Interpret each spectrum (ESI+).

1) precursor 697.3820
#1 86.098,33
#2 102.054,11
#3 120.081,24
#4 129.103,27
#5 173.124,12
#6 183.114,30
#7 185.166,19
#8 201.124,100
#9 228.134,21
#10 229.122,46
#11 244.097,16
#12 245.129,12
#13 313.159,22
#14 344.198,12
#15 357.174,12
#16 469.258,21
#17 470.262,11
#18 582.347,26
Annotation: No confident match or formula. Observed at 4.8 min.

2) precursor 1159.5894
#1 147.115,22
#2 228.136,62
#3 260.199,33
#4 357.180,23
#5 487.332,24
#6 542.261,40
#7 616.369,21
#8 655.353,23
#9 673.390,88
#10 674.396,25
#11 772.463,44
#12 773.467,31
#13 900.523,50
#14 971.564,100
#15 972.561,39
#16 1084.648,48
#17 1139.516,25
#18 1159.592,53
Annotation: No confident match or formula. Observed at 4.8 min.

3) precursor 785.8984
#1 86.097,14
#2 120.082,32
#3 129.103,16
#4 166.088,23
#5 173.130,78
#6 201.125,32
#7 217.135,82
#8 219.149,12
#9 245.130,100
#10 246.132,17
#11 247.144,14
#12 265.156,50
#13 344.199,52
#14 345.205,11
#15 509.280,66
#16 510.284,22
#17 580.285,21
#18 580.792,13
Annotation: Fragments with one fitting formula: 86.097 C5H12N+. Observed at 4.8 min.

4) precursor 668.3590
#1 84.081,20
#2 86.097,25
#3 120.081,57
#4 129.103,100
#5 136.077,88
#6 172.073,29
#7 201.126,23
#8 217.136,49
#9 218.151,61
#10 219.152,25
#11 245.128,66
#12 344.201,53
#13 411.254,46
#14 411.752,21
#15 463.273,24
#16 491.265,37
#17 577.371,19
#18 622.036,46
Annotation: Fragments with one fitting formula: 84.081 C5H10N+. Observed at 4.8 min.

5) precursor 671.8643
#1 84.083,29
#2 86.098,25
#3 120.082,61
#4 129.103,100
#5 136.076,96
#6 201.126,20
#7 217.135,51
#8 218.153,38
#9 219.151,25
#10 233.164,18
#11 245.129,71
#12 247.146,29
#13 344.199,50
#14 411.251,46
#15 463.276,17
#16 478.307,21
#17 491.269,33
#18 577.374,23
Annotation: Fragments with one fitting formula: 136.076 C8H10NO+. Observed at 4.8 min.

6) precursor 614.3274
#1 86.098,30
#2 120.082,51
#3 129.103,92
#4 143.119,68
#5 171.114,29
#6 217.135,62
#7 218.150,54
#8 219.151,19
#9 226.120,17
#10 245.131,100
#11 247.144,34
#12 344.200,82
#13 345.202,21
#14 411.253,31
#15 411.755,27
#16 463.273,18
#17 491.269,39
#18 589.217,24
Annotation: Fragments with one fitting formula: 143.119 C7H15N2O+. Observed at 4.7 min.

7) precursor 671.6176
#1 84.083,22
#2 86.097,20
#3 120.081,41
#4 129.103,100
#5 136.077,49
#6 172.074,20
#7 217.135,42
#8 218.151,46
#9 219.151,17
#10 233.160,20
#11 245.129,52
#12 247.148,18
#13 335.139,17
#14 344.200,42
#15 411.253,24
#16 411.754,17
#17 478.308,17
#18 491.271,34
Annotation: Not annotated. Observed at 4.7 min.

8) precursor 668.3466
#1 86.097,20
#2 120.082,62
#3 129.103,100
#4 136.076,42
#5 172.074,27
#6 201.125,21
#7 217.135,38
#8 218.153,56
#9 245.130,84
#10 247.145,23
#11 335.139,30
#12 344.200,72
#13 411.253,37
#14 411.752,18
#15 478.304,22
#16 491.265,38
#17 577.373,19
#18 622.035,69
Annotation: Fragments with one fitting formula: 136.076 C8H10NO+, 86.097 C5H12N+. Observed at 4.7 min.

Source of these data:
Source given for the study: food metagenome
MS platform: maXis
Preparation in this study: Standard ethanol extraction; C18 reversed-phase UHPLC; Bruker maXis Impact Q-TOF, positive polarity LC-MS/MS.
Material: plant
Extract: ethanol
Method: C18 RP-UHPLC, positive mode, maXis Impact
Title: GFOP - Food - Plate12 fruit vegetable
